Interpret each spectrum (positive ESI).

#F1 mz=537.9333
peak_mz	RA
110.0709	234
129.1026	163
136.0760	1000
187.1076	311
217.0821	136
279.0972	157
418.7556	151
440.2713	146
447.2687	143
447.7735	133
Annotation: Small ions: 110.0709 C5H8N3+. tR 3.3 min.

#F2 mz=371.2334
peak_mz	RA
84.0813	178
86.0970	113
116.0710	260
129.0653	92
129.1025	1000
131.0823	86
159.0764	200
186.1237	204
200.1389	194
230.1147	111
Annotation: Small ions: 159.0764 C6H11N2O3+, 116.0710 C5H10NO2+, 86.0970 C5H12N+, 84.0813 C5H10N+. tR 3.4 min.

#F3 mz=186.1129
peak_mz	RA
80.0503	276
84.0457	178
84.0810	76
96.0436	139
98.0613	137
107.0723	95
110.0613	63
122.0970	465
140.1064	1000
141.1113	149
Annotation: Ion C9H16NO3+, likely [M+H]+ of C9H15NO3; structure open. tR 3.4 min.

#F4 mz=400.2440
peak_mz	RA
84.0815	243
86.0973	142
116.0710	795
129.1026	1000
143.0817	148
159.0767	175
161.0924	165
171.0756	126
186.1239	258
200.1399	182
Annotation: Small ions: 161.0924 C6H13N2O3+, 159.0767 C6H11N2O3+, 143.0817 C6H11N2O2+, 116.0710 C5H10NO2+, 86.0973 C5H12N+, 84.0815 C5H10N+. tR 3.4 min.

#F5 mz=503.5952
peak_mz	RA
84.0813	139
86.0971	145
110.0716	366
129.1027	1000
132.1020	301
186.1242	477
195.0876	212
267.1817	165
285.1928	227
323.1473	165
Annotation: Small ions: 110.0716 C5H8N3+, 86.0971 C5H12N+, 84.0813 C5H10N+. tR 3.4 min.

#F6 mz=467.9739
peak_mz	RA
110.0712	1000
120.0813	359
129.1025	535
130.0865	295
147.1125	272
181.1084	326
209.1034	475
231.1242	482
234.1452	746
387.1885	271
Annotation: Small ions: 120.0813 C8H10N+, 110.0712 C5H8N3+. tR 3.4 min.

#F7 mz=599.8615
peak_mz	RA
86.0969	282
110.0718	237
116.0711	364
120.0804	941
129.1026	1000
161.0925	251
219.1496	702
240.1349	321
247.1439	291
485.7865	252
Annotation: Small ions: 161.0925 C6H13N2O3+, 116.0711 C5H10NO2+, 86.0969 C5H12N+. tR 3.4 min.

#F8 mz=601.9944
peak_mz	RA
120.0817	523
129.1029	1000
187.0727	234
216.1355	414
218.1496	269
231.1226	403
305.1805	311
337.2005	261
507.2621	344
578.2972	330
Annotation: Small ions: 120.0817 C8H10N+. tR 3.4 min.

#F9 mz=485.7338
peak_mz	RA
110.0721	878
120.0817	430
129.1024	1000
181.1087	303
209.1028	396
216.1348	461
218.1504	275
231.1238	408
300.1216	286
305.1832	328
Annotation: Small ions: 120.0817 C8H10N+. tR 3.5 min.

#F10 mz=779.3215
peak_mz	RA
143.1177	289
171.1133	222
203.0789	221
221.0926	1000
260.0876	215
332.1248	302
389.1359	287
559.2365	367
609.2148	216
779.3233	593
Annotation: Unassigned. tR 3.5 min.

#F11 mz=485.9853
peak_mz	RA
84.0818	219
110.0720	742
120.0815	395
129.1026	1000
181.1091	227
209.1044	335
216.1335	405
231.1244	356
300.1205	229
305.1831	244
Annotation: Small ions: 120.0815 C8H10N+, 84.0818 C5H10N+. tR 3.5 min.

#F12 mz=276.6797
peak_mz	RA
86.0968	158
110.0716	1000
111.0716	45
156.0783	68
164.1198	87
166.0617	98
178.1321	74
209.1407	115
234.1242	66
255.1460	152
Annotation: Unknown. tR 3.5 min.

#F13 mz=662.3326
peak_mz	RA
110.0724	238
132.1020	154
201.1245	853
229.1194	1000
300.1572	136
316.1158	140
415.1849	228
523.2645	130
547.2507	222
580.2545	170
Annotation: Unknown. tR 3.5 min.

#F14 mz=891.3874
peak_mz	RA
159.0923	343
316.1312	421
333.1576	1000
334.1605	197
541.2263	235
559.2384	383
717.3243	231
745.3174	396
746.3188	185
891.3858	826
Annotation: Tentatively CC(C)CC(NC(=O)CN)C(=O)NC(CO)C(=O)NC(CC(=O)O)C(=O)NCC(=O)NC(CCC(=O)O)C(=O)NC(Cc1c[nH]c2ccccc12)C(=O)NC(CCC(N)=O)C(=O)O or a related isomer (C38H54N10O15, [M+H]+). tR 3.5 min.
Peaks: 159.0923 C10H11N2+ | 891.3858 C38H55N10O15+ precursor

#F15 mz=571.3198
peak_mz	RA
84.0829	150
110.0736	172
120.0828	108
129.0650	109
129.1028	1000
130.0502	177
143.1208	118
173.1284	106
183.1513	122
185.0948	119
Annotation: Small ions: 130.0502 C5H8NO3+. tR 3.6 min.

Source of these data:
Source given for the study: food metagenome
MS platform: maXis
Material: beef
Extract: ethanol
Method: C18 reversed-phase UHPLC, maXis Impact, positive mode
Dataset: Sytem wide MS class 2018 FoodOmics - Full
Repository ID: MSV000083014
